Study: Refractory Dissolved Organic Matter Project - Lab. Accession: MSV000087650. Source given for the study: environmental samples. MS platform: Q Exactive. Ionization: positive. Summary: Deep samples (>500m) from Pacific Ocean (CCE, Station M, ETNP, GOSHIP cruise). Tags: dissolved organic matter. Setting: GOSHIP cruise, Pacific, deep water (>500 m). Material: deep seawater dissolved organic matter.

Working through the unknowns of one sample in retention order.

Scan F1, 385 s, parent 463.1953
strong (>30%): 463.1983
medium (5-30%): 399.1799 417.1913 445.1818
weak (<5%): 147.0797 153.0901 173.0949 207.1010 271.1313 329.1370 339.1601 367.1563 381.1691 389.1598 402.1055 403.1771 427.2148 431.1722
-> Losses from the precursor: CH2O2 + H2O to 399.1799. Formula: undetermined. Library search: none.

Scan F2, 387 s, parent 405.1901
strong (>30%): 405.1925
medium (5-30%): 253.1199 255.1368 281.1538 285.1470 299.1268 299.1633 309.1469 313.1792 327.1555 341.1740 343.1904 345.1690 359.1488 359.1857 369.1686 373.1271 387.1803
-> Losses from the precursor: 2 H2O to 369.1686, C2H6O to 359.1488, C2H4O2 to 345.1690, CH2O2 + H2O to 341.1740. Candidate ion formulas, none certain: C23H25N4O3+, score 0.10. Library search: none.

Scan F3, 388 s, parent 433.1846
strong (>30%): 433.1844 [C23H29O8+ precursor]
medium (5-30%): 355.1529 [C21H23O5+ (loss of C2H6O3)] 355.1907 [C22H27O4+ (loss of CH2O4)] 369.1729 369.2073 371.1825 [C22H27O5+ (loss of CH2O3)] 373.1654 387.1801 [C22H27O6+ (loss of CH2O2)] 389.1926 [C22H29O6+ (loss of CO2)] 397.2016 415.1707
weak (<5%): 203.1062 [C13H15O2+] 295.1321 [C19H19O3+] 309.1808 327.1582 [C20H23O4+] 387.2171 401.1605 415.2133
-> Ion formula C23H29O8+; adduct and structure open.

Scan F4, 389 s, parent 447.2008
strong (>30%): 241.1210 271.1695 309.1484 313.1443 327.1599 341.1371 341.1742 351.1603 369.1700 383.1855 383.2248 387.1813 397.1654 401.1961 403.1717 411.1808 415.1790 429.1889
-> Losses from the precursor: H2O to 429.1889, CH2O2 + H2O to 383.1855, C6H8O6 to 271.1695. Candidate ion formulas, none certain: C25H27N4O4+, score 0.19. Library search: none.

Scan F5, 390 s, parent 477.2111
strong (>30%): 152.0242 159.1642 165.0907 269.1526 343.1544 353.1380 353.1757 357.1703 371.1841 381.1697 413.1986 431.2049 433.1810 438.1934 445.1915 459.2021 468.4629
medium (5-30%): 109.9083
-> Ion formula probably C25H33O9+.

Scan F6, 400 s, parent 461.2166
strong (>30%): 157.0998 [C12H13+] 341.1761 355.1918 365.1743 [C23H25O4+ (loss of C2H8O4)] 381.2091 397.2005 [C24H29O5+ (loss of CH2O2 + H2O)] 417.1890 [C23H29O7+ (loss of C2H4O)] 429.1542 443.2105
medium (5-30%): 123.0801 [C8H11O+] 133.1012 [C10H13+] 137.0958 [C9H13O+] 139.0749 [C8H11O2+] 205.0842 [C12H13O3+] 247.1324 [C15H19O3+] 295.1684 [C20H23O2+] 309.1481 [C20H21O3+] 341.1385 [C20H21O5+]
-> Ion formula probably C25H33O8+.

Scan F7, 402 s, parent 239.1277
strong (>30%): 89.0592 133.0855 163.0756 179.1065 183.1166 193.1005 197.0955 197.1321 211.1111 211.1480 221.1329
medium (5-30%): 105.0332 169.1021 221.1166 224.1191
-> Ion formula C13H19O4+; adduct and structure open. This scan alone may not settle the call.

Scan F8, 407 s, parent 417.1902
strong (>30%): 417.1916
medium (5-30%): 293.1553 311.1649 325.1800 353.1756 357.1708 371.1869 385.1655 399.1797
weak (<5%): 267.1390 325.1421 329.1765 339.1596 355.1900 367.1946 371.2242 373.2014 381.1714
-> Ion formula C23H29O7+; adduct and structure open.

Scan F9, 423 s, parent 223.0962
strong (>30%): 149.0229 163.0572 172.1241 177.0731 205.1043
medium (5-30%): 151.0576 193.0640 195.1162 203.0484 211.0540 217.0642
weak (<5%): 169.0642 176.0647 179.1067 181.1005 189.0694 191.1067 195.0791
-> Ion formula C12H15O4+; adduct and structure open.

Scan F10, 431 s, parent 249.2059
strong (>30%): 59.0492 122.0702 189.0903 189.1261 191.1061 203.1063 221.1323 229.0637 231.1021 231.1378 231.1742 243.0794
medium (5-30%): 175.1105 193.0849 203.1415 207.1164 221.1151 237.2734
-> Ion formula probably C13H29O4+. This spectrum alone may not be enough to confirm it.

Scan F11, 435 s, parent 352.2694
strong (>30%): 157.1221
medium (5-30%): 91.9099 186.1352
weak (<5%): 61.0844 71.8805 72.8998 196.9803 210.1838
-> Candidate ion formulas, none certain: C17H38NO6+, score 0.45. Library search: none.

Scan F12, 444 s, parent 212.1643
strong (>30%): 149.1321 [C11H17+ (loss of CH5NO2)] 166.1586 [C11H20N+ (loss of CH2O2)] 192.0560 212.1649 [C12H22NO2+ precursor]
medium (5-30%): 63.0241 83.0854 [C6H11+] 150.9936 167.1424 [C11H19O+ (loss of CH3NO)] 168.0566 184.1699 [C11H22NO+ (loss of CO)] 187.0541 197.0949
weak (<5%): 93.0613 104.1104 119.0286
-> Ion formula probably C12H22NO2+.

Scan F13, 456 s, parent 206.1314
strong (>30%): 206.1299 [C10H21ClNO+ precursor]
medium (5-30%): 69.0695 [C5H9+] 111.1163 [C8H15+ (loss of C2H6ClNO)] 114.0908 [C6H12NO+ (loss of C4H9Cl)] 135.1164 153.1269 170.1534 [C10H20NO+ (loss of HCl)]
weak (<5%): 81.0694 [C6H9+] 83.0850 [C6H11+] 86.0595 [C4H8NO+] 93.0693 [C7H9+] 95.0850 [C7H11+] 97.0643 [C6H9O+] 100.0752 [C5H10NO+] 107.0850 [C8H11+ (loss of C2H10ClNO)] 109.1007 [C8H13+ (loss of C2H8ClNO)] 111.0800 [C7H11O+ (loss of C3H10ClN)] 128.1065 [C7H14NO+ (loss of C3H7Cl)]
-> Ion formula probably C10H21ClNO+.

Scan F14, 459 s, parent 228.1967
strong (>30%): 228.1951 [C13H26NO2+ precursor]
medium (5-30%): 81.0695 [C6H9+] 83.0852 [C6H11+] 95.0851 [C7H11+] 109.1005 [C8H13+] 133.1001 [C10H13+ (loss of C3H13NO2)] 151.1474 [C11H19+ (loss of C2H7NO2)] 161.1312 [C12H17+ (loss of CH9NO2)] 175.1480 [C13H19+ (loss of 2 H2O + NH3)] 193.1583 [C13H21O+ (loss of H2O + NH3)] 196.1692 [C12H22NO+ (loss of CH4O)] 210.1855 [C13H24NO+ (loss of H2O)] 211.1693 [C13H23O2+ (loss of NH3)] 226.0770
weak (<5%): 97.1006 [C7H13+] 119.0846 [C9H11+] 147.1169 [C11H15+ (loss of C2H11NO2)] 179.1422 [C12H19O+ (loss of CH7NO)]
-> C13H26NO2+; most likely C13H25NO2 as [M+H]+. No structure assigned.
Ranked candidates for C13H25NO2 [M+H]+: 13-aminotridec-8-enoic acid, NCCCCC=CCCCCCCC(=O)O 0.26 | something else 0.74

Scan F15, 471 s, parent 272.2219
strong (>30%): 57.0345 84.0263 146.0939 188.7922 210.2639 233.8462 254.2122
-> Ion formula probably C15H30NO3+.

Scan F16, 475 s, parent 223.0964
strong (>30%): 149.0229 [C8H5O3+ (loss of C4H10O)] 177.0544 [C10H9O3+ (loss of C2H6O)]
medium (5-30%): 203.0486 217.0640
weak (<5%): 163.1114 167.0329 [C8H7O4+ (loss of C4H8)] 189.0678 193.0637 211.0535
-> [M+H]+ of C12H14O4; best candidate, uncertain: Diethyl phthalate, CCOC(=O)c1ccccc1C(=O)OCC.
Ranked candidates for C12H14O4 [M+H]+: Diethyl phthalate, CCOC(=O)c1ccccc1C(=O)OCC 0.63 | something else 0.37

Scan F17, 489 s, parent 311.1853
strong (>30%): 209.1167 [C12H17O3+] 237.1116 [C13H17O4+ (loss of C4H10O)]
medium (5-30%): 255.1222 [C13H19O5+ (loss of C4H8)]
weak (<5%): 293.1743
-> C17H27O5+; most likely C17H26O5 as [M+H]+. No structure assigned.

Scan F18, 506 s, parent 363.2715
strong (>30%): 111.1163 [C8H15+] 265.1613 [C16H25OS+ (loss of C7H14)] 363.2702 [C23H39OS+ precursor]
medium (5-30%): 69.0695 [C5H9+] 71.0851 [C5H11+] 85.1007 [C6H13+] 167.0521 [C9H11OS+] 181.0676 [C10H13OS+] 195.0833 [C11H15OS+] 209.0988 [C12H17OS+] 251.1456 [C15H23OS+] 293.1926 [C18H29OS+ (loss of C5H10)]
weak (<5%): 139.0207 [C7H7OS+] 143.0885 [C8H15S+] 153.0363 [C8H9OS+] 179.1066 223.1135
-> Ion formula probably C23H39OS+.

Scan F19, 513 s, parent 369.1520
strong (>30%): 281.1353 [C13H22NaO5+ (loss of C3H4O3)]
medium (5-30%): 207.0622 [C9H12NaO4+] 309.1306 [C14H22NaO6+ (loss of C2H4O2)] 327.1409 [C14H24NaO7+ (loss of C2H2O)]
-> Ion formula probably C16H26NaO8+.

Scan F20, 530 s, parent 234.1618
strong (>30%): 234.1618 [C12H25ClNO+ precursor]
medium (5-30%): 83.0852 [C6H11+] 97.1009 [C7H13+] 114.0911 [C6H12NO+] 163.1478 181.1584 198.1849 [C12H24NO+ (loss of HCl)]
weak (<5%): 81.0696 [C6H9+] 95.0850 [C7H11+] 97.0645 [C6H9O+] 100.0753 [C5H10NO+] 107.0852 [C8H11+] 111.0802 [C7H11O+] 121.1010 [C9H13+] 123.1162 [C9H15+] 125.0956 [C8H13O+] 128.1068 [C7H14NO+] 142.1224 [C8H16NO+ (loss of C4H9Cl)]
-> Ion formula probably C12H25ClNO+.

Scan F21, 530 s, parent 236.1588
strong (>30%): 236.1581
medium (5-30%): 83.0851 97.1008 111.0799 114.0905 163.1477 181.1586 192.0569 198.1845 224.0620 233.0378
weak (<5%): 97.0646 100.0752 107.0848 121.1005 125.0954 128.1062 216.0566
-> Ion formula probably C12H25ClNO+. What was isolated is the M+2 isotope of that ion.

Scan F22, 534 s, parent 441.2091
strong (>30%): 381.1854 [C18H30NaO7+ (loss of C2H4O2)]
medium (5-30%): 60.9222 77.9468 83.9227 125.8789 128.0674 183.0504 205.1898 214.1745 242.9120 297.1321 [C15H21O6+] 309.1324 348.9607 363.2325 369.0993 369.1531 401.8166 422.1614
-> C20H34NaO9+; most likely C20H34O9 as [M+Na]+. No structure assigned. This scan alone may not settle the call.

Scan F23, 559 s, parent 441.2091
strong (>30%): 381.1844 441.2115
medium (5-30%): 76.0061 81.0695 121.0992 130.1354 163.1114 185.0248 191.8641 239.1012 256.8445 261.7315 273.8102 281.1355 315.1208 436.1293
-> Small ions: 163.1114 C11H15O+, 81.0695 C6H9+. Formula: undetermined. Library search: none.

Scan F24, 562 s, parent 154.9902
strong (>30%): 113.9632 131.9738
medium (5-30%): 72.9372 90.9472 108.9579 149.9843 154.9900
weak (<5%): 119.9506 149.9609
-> Likely inorganic or metal-containing ion.

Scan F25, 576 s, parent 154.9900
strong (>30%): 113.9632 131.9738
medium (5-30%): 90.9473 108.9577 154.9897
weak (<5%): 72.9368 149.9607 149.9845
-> Likely inorganic or metal-containing ion.
